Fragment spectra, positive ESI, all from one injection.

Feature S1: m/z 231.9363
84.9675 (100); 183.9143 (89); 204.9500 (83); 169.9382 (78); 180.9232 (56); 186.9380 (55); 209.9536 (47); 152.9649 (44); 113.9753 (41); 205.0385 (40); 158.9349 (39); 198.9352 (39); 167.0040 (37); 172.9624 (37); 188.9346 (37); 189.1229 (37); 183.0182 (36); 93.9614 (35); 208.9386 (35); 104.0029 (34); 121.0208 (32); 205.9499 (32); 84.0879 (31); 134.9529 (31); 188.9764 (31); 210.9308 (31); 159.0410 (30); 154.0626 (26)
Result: No annotation. Eluted at 1.9 min.

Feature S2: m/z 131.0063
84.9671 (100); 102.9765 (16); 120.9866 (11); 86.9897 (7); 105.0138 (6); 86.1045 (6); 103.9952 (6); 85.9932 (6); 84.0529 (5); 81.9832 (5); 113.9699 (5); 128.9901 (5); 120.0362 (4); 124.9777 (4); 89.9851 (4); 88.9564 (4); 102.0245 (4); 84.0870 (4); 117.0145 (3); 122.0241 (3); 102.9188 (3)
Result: Likely inorganic or metal-containing ion. A better scan would help confirm this. Eluted at 2.1 min.

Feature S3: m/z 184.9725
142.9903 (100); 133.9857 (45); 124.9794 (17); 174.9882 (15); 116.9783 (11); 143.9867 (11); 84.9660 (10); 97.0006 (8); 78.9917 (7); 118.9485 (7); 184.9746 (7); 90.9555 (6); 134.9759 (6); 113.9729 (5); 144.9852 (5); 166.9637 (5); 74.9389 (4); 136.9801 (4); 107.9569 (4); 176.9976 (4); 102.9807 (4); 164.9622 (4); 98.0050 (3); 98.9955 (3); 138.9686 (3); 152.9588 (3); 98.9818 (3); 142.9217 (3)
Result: Likely inorganic or metal-containing ion. Eluted at 2.2 min.

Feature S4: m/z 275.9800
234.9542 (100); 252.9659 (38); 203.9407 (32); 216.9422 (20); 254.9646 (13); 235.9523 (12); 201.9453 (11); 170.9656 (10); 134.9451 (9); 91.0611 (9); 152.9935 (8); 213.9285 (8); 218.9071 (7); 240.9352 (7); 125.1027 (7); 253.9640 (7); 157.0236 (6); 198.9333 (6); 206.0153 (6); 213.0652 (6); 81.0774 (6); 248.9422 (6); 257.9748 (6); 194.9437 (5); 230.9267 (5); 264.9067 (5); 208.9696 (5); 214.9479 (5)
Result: Likely inorganic or metal-containing ion. A better scan would help confirm this. Eluted at 2.2 min.

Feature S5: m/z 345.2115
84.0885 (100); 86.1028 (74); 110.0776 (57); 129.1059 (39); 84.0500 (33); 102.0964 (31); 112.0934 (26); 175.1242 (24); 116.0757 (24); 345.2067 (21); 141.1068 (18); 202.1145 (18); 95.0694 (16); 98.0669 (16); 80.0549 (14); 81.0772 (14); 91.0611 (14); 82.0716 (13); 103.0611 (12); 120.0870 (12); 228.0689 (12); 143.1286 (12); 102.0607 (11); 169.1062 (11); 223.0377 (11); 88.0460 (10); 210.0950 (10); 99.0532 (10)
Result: Best ion formula, uncertain: C15H29N4O5+. The call may need more than this one scan. Some main peaks are unassigned, so the spectrum may be mixed. Eluted at 2.4 min.

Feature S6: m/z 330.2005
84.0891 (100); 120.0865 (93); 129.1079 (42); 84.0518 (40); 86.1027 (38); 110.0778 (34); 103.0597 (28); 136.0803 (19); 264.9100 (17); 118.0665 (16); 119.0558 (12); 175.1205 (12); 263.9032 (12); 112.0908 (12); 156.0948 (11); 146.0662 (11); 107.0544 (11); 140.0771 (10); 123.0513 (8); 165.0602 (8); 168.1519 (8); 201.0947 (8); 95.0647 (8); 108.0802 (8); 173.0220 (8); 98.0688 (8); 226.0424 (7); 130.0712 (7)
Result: Not annotated. Eluted at 2.4 min.

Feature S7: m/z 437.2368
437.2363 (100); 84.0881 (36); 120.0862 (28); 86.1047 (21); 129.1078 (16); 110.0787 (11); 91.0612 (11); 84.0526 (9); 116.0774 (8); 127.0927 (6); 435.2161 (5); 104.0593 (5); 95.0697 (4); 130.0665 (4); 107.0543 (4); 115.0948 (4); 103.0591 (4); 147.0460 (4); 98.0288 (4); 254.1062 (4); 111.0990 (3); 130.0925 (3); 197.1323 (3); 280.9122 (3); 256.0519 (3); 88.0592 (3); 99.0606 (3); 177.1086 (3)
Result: No annotation. Eluted at 2.4 min.

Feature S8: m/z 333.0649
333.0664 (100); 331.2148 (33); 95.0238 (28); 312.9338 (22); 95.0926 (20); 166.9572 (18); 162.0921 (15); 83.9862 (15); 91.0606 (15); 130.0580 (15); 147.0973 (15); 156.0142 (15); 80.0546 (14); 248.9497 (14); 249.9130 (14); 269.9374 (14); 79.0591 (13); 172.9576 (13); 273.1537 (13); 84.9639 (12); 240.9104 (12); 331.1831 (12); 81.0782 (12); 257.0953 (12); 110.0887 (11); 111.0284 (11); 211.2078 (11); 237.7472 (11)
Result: Best ion formula, uncertain: C12H14N4NaO4S+. Another ion of the same compound would help confirm this. Eluted at 2.7 min.

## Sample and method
Organism or sample type: Mus musculus
Mass spectrometer: impact
Preparation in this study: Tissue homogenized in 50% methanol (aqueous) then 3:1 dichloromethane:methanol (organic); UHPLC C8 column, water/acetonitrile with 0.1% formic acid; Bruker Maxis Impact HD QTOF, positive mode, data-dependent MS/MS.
Treatment: uninfected control
Material: ear tissue, lesion-adjacent edge or matched edge
Extract: aqueous (50% methanol)
Time: 8 weeks post-infection
Title: Leishmania major ear infection Apr 2017
